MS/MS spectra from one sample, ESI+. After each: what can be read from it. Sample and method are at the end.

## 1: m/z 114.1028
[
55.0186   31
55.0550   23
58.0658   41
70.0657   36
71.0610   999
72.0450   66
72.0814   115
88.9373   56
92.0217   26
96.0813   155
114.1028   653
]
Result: C5H12N3+; most likely C5H11N3 as [M+H]+. No structure assigned. Retention time: 3.5 min.

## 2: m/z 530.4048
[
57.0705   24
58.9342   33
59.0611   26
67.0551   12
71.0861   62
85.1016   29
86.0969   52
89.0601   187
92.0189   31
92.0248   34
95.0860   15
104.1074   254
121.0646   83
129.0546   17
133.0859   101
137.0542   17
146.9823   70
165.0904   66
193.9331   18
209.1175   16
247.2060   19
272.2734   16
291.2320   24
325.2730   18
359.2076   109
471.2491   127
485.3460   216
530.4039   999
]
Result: Tentative composition C29H56NO7+. This spectrum alone may not be enough to confirm it. Retention time: 3.5 min.

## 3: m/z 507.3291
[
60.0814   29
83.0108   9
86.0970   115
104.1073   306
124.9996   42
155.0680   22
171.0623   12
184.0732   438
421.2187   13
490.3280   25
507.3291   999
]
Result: Fragments with one fitting formula: 104.1073 C5H14NO+, 86.0970 C5H12N+, 60.0814 C3H10N+. No confident formula. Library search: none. Retention time: 3.5 min.

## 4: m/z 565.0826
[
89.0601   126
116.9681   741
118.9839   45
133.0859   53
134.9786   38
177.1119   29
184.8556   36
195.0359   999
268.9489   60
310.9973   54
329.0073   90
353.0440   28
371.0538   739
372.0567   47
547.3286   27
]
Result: Fragments with one fitting formula: 133.0859 C6H13O3+, 89.0601 C4H9O2+. No confident formula. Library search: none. Retention time: 3.5 min.

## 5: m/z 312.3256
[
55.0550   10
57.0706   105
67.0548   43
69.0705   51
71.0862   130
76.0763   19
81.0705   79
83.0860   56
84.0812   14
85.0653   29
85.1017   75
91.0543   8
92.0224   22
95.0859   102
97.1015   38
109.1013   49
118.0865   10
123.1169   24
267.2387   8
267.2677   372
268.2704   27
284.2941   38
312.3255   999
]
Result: Losses from the precursor: C2H7N to 267.2677. Composition C20H42NO+; not identified further. Retention time: 3.5 min.

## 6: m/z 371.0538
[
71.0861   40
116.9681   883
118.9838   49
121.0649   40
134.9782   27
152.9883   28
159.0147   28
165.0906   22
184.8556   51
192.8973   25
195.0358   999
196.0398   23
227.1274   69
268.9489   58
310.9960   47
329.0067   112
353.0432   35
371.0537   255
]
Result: Reads as metal adduct ion. Retention time: 3.5 min.

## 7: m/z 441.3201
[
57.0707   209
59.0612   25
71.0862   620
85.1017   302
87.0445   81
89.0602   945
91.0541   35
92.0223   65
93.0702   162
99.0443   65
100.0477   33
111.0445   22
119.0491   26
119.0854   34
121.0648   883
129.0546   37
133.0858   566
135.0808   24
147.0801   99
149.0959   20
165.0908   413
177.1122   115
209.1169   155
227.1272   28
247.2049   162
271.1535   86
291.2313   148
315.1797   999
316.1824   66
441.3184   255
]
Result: Composition C25H45O6+; not identified further. Retention time: 3.5 min.

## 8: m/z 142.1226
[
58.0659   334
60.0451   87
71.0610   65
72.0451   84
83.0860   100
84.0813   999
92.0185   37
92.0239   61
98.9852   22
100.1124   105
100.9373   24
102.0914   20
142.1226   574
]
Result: Losses from the precursor: C2H2O to 100.1124. C8H16NO+; most likely C8H15NO as [M+H]+. No structure assigned. Retention time: 3.5 min.

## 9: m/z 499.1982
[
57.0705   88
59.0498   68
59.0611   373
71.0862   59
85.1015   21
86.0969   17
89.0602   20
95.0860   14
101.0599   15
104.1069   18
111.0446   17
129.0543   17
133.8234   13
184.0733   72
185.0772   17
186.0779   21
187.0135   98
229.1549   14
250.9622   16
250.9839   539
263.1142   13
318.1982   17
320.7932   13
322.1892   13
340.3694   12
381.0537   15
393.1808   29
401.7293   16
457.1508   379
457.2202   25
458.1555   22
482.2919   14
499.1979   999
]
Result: Fragments with one fitting formula: 71.0862 C5H11+, 59.0498 C3H7O+, 57.0705 C4H9+. No confident formula. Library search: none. Retention time: 3.5 min.

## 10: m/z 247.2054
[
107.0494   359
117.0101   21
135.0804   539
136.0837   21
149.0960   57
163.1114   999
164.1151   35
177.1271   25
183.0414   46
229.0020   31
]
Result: Tentative composition C17H27O+. Retention time: 3.6 min.

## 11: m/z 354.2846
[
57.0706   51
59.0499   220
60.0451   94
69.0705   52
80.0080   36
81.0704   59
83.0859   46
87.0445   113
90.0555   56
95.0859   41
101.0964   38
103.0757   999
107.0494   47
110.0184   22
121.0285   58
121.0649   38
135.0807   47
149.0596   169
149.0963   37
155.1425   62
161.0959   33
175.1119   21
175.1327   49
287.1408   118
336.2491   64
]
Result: C17H40NO6+; most likely C17H36O6 as [M+NH4]+. No structure assigned. Likely class: Organooxygen compounds. This scan alone may not settle the call. Retention time: 3.6 min.
Candidates for C17H36O6 [M+NH4]+, with the chance of each: CCCCOCCOCCOCOCCOCCOCCCC, p=38% | something else, p=62%

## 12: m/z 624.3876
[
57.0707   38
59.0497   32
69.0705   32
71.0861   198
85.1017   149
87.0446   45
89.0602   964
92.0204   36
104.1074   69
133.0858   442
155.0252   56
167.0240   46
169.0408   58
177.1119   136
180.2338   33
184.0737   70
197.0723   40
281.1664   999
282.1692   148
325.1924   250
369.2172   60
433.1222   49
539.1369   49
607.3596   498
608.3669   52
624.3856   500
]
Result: Fragments with one fitting formula: 133.0858 C6H13O3+, 104.1074 C5H14NO+, 89.0602 C4H9O2+, 85.1017 C6H13+, 71.0861 C5H11+. No confident formula. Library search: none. Retention time: 3.6 min.

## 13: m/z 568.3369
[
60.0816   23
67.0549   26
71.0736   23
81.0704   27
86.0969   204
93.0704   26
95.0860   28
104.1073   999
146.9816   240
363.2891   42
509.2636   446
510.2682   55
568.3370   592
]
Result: A weak lead: LPC 20:3, C28H52NO7P, [M+Na]+. Retention time: 3.6 min.

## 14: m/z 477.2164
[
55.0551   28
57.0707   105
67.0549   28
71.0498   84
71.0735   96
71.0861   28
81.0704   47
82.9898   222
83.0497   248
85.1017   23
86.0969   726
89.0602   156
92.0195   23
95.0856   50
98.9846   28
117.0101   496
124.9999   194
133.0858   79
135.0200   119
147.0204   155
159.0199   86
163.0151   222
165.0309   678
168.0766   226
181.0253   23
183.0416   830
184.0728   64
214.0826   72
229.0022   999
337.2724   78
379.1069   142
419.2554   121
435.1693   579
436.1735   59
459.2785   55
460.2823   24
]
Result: Fragments with one fitting formula: 133.0858 C6H13O3+, 95.0856 C7H11+, 89.0602 C4H9O2+, 86.0969 C5H12N+, 83.0497 C5H7O+, 71.0498 C4H7O+. No confident formula. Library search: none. Retention time: 3.6 min.

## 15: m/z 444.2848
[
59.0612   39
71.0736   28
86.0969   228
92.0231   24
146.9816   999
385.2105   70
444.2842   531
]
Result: Tentative composition C21H44NNaO5P+. This ion alone may not settle the call. Retention time: 3.6 min.

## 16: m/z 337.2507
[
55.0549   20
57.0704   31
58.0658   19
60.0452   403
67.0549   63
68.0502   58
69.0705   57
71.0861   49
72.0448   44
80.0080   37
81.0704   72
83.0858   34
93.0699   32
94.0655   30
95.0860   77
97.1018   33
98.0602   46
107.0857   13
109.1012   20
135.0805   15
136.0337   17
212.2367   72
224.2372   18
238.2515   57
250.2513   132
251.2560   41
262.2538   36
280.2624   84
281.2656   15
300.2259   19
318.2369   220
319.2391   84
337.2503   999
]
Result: Fragments with one fitting formula: 98.0602 C5H8NO+, 95.0860 C7H11+, 83.0858 C6H11+, 81.0704 C6H9+, 72.0448 C3H6NO+, 71.0861 C5H11+, 69.0705 C5H9+, 67.0549 C5H7+. No confident formula. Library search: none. Retention time: 3.6 min.

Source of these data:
Source: Homo sapiens
Acquired on: Q-Exactive MS
Study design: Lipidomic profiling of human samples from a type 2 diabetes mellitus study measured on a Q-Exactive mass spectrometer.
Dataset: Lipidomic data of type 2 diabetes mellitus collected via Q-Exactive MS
